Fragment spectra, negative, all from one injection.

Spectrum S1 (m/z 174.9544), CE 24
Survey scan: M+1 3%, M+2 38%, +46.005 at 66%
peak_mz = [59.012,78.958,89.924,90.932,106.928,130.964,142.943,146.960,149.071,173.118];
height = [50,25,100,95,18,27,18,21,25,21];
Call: Likely inorganic or metal-containing ion. RT 2.8 min.

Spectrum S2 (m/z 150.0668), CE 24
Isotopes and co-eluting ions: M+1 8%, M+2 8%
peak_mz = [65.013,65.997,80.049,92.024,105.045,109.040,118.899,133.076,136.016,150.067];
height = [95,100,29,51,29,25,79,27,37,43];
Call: Losses from the precursor: CH3NO to 105.045. No formula scored well. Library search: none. RT 2.8 min.

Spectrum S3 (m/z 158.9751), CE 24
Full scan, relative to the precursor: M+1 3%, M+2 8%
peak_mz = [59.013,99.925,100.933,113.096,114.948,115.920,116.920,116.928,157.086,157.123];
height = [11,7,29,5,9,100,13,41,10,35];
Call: Likely inorganic or metal-containing ion. RT 2.9 min.

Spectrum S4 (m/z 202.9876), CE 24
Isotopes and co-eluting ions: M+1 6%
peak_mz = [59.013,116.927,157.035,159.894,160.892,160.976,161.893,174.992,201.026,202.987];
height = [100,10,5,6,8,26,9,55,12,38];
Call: Losses from the precursor: CO to 174.992, C2H2O to 160.976. No formula scored well. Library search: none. RT 2.9 min.

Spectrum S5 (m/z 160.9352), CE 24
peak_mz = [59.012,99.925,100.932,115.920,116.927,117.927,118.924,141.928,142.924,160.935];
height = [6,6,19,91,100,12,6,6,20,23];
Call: Likely inorganic or metal-containing ion. RT 2.9 min.

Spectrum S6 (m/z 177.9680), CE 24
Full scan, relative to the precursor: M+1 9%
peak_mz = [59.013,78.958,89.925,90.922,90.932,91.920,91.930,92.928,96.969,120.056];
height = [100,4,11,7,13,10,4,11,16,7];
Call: Likely inorganic or metal-containing ion. RT 2.9 min.

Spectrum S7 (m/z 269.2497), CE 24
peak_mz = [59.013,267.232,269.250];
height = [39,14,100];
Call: Ion formula C17H33O2-; adduct and structure open. The spectrum may be mixed. RT 2.9 min.

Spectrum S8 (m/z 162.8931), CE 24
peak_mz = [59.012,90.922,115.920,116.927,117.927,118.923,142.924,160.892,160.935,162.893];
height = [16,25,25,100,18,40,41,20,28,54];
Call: Likely inorganic or metal-containing ion. The spectrum may be mixed. RT 2.9 min.

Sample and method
Source: Homo sapiens
MS platform: Thermo Q Exactive Orbitrap
Strain: mobilized peripheral blood CD34+ cells
Material: cultured cells
This injection: group: mPB-CD34+; chromatography: Reversed phase; ACQUITY UPLC HSS T3 (150 x 2.1mm,1.8um)
Study: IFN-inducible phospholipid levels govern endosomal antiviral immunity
